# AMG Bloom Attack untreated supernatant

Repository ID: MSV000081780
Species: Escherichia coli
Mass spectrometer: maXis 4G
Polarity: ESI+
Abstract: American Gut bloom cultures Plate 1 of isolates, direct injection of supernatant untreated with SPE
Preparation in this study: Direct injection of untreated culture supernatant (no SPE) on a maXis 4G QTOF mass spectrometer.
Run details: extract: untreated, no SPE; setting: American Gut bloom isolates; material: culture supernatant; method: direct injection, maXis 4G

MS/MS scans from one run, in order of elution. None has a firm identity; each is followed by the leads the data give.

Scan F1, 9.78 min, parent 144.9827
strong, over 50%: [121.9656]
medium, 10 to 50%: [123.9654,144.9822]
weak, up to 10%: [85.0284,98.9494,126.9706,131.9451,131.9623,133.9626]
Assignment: Reads as inorganic or metal-containing ion. Estimated probability 0.80.

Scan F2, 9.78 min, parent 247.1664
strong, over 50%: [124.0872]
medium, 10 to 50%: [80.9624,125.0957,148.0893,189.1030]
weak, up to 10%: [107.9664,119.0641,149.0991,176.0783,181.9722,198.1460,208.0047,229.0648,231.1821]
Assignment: Ion formula probably C12H19N6+. A better scan would help confirm this. Estimated probability 0.90.
Fragment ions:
  124.0872: C6H10N3+

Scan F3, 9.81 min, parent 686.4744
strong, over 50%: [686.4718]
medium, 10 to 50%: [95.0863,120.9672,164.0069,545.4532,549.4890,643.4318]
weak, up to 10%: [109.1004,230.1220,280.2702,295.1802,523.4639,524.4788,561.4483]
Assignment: Composition C35H70NNaO8P+; not identified further. Class: Glycerophospholipids. Estimated probability 0.98.
Fragment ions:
  95.0863: C7H11+
  109.1004: C8H13+
  545.4532: C33H62NaO4+
  561.4483: C33H62NaO5+
  643.4318: C33H65NaO8P+
  686.4718: precursor

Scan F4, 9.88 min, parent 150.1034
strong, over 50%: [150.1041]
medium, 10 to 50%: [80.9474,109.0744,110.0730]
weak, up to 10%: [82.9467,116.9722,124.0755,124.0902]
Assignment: Ion formula probably C8H12N3+. A better scan would help confirm this.

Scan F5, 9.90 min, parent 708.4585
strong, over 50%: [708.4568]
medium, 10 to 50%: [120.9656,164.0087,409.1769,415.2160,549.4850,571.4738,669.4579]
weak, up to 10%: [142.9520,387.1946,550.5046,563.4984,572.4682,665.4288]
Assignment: Ion formula probably C37H68NNaO8P+. Class: Glycerophospholipids. Estimated probability 0.75.
Fragment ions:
  142.9520: C4O4P+
  164.0087: C2H8NNaO4P+
  409.1769: C19H31NaO6P+
  708.4568: precursor

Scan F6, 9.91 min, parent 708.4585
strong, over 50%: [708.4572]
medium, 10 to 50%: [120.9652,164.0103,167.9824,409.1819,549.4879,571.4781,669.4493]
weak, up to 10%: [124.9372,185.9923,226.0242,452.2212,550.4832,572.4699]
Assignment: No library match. No confident formula.

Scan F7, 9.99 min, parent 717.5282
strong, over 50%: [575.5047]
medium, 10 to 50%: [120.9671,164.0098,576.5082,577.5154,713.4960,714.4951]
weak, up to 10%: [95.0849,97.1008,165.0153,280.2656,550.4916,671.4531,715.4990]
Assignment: Probably PE 34:2, C39H74NO8P, as [M+H]+. The selected precursor is its M+1 isotope peak. Estimated probability 0.84.

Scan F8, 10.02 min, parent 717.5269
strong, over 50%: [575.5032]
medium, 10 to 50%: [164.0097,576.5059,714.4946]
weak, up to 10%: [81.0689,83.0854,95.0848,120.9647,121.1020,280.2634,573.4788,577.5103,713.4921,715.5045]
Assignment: Ion formula probably C39H75NO8P+. The selected precursor is its M+1 isotope peak. Estimated probability 0.77.

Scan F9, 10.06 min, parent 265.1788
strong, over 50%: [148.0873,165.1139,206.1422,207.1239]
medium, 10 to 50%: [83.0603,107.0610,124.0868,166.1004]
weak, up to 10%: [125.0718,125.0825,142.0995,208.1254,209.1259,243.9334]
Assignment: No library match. No confident formula.

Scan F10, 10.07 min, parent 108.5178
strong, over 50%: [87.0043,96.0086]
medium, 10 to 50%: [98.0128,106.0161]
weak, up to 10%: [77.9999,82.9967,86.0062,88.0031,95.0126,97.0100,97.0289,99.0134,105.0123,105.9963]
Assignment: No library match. No confident formula.

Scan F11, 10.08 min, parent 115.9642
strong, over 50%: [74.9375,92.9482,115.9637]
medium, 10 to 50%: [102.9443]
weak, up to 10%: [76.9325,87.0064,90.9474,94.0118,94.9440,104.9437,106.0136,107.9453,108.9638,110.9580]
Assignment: Reads as inorganic or metal-containing ion. Estimated probability 0.80.

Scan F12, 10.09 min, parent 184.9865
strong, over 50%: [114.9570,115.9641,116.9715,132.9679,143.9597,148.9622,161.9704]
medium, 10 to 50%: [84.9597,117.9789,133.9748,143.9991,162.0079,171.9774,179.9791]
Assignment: Reads as inorganic or metal-containing ion. Estimated probability 0.80.

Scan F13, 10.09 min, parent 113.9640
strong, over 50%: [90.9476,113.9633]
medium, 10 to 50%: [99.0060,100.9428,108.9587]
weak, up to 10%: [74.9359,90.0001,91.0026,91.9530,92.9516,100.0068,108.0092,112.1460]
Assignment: Reads as inorganic or metal-containing ion. Estimated probability 0.80.

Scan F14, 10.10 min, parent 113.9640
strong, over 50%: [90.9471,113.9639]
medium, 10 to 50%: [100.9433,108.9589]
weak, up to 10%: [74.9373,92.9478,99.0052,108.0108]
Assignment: Reads as inorganic or metal-containing ion. Estimated probability 0.80.

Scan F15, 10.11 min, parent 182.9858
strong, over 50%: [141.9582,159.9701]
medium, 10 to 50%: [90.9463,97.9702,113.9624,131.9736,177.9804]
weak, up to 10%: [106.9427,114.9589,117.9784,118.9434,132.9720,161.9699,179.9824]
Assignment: Reads as inorganic or metal-containing ion. Estimated probability 0.80.

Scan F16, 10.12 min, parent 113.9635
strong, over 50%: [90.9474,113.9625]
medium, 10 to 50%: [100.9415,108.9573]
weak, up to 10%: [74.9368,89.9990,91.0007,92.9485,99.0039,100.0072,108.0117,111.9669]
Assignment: Reads as inorganic or metal-containing ion. Estimated probability 0.80.

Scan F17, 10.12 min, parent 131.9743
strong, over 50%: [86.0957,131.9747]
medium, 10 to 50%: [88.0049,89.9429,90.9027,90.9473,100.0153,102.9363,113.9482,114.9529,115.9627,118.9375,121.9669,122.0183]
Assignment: Reads as inorganic or metal-containing ion. A better scan would help confirm this. Estimated probability 0.78.

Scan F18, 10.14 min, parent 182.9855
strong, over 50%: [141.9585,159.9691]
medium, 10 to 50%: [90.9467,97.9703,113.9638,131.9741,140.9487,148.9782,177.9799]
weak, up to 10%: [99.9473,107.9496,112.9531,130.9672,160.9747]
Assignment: Reads as inorganic or metal-containing ion. Estimated probability 0.80.

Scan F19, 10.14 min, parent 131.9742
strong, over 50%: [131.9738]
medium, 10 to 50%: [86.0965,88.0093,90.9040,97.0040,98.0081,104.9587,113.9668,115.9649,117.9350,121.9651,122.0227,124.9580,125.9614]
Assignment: Reads as iron adduct ion (FeC2H6NO2+). A better scan would help confirm this. Estimated probability 0.95.

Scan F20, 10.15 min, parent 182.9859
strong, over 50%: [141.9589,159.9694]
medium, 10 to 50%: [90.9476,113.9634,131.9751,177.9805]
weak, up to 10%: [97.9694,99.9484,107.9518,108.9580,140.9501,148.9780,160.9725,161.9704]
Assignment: Reads as inorganic or metal-containing ion. Estimated probability 0.80.

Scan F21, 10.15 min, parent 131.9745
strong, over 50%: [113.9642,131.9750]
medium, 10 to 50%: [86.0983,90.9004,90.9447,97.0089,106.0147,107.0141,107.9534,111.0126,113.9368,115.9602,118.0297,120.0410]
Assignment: Reads as iron adduct ion (FeC2H6NO2+). A better scan would help confirm this. Estimated probability 0.95.

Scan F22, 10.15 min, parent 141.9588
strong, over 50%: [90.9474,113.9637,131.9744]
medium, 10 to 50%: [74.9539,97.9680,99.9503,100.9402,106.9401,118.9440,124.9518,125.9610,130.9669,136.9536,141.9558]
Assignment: Reads as inorganic or metal-containing ion. Estimated probability 0.80.

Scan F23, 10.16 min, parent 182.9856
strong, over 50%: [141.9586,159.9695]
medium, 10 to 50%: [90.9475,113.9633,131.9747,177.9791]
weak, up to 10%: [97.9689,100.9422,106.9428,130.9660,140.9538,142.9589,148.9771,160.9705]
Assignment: Reads as inorganic or metal-containing ion. Estimated probability 0.80.

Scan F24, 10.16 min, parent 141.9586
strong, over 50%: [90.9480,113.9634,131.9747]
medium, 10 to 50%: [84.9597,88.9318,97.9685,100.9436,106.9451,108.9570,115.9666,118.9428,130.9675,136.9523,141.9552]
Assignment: Reads as inorganic or metal-containing ion. Estimated probability 0.80.

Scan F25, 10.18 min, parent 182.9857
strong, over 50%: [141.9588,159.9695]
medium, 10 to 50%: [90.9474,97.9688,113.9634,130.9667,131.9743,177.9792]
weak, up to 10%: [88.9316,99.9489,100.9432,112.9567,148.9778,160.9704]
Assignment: Reads as inorganic or metal-containing ion. Estimated probability 0.80.

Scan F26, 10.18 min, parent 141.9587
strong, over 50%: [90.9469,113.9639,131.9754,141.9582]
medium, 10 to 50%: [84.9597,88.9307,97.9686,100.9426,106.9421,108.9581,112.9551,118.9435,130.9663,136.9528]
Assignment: Reads as inorganic or metal-containing ion. Estimated probability 0.80.

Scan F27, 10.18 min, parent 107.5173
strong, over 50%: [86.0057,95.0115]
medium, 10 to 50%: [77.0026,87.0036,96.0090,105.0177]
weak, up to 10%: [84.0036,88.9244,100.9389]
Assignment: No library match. No confident formula.

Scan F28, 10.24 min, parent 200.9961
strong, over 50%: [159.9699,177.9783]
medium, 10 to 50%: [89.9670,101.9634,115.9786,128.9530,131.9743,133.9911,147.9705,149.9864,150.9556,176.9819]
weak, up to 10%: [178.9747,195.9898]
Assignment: Reads as inorganic or metal-containing ion. Estimated probability 0.80.

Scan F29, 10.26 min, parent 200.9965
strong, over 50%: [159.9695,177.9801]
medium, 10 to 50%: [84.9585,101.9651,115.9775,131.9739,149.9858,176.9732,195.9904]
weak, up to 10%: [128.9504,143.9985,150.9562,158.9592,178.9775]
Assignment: Reads as inorganic or metal-containing ion. Estimated probability 0.80.
